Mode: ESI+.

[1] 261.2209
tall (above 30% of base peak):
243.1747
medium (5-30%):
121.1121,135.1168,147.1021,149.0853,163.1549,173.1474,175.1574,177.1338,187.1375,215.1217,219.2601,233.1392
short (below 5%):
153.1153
Composition C18H29O+; not identified further. A better scan would help confirm this. Some main peaks are unassigned, so the spectrum may be mixed. Observed at 10.0 min.

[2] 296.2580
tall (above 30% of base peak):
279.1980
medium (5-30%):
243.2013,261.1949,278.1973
Composition C18H34NO2+; not identified further. A better scan would help confirm this. Some main peaks are unassigned, so the spectrum may be mixed. Observed at 10.1 min.

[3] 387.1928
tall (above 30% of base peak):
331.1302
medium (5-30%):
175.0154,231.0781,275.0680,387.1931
Precursor loses C4H8 to 331.1302. Formula candidates: C19H32O6P+, score 0.22. Observed at 10.1 min.

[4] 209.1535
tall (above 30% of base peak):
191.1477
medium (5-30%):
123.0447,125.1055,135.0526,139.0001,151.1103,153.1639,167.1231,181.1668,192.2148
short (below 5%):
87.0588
Fragment formulas: 153.1639 C11H21+, 123.0447 C7H7O2+. Ion formula probably C13H21O2+. Some main peaks are unassigned, so the spectrum may be mixed. Observed at 10.1 min.

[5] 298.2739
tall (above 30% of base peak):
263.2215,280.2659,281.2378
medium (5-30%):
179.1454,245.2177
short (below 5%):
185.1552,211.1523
Composition C18H36NO2+; not identified further. A better scan would help confirm this. Some main peaks are unassigned, so the spectrum may be mixed. Observed at 10.2 min.

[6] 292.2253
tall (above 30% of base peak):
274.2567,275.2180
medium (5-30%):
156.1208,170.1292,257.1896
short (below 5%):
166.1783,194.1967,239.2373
Precursor loses H2O + NH3 to 257.1896. Composition C18H30NO2+; not identified further. A better scan would help confirm this. Some main peaks are unassigned, so the spectrum may be mixed. Observed at 10.3 min.

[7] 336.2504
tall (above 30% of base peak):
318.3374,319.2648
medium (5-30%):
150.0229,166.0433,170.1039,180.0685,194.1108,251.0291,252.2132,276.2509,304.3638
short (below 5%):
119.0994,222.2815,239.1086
Ion formula probably C18H35NNaO3+. Another ion of the same compound would help confirm this. Some main peaks are unassigned, so the spectrum may be mixed. Observed at 10.3 min.

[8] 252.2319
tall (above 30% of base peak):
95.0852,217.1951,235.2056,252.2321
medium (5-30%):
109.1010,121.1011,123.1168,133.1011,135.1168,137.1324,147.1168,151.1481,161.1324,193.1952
Precursor loses NH3 to 235.2056, H2O + NH3 to 217.1951. Main product ions: 235.2056 C16H27O+, 217.1951 C16H25+, 95.0852 C7H11+. Likely formula C16H29NO ([M+H]+, ion C16H30NO+). Class: Fatty Acyls. Observed at 10.3 min.

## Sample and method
Species: Homo sapiens
Mass spectrometer: LTQ Orbitrap Velos
Sample: time: 7 hours; method: lipidomics, positive mode; treatment: MERS-CoV delta35 mutant infection; material: Calu-3 2B4 cells
Project: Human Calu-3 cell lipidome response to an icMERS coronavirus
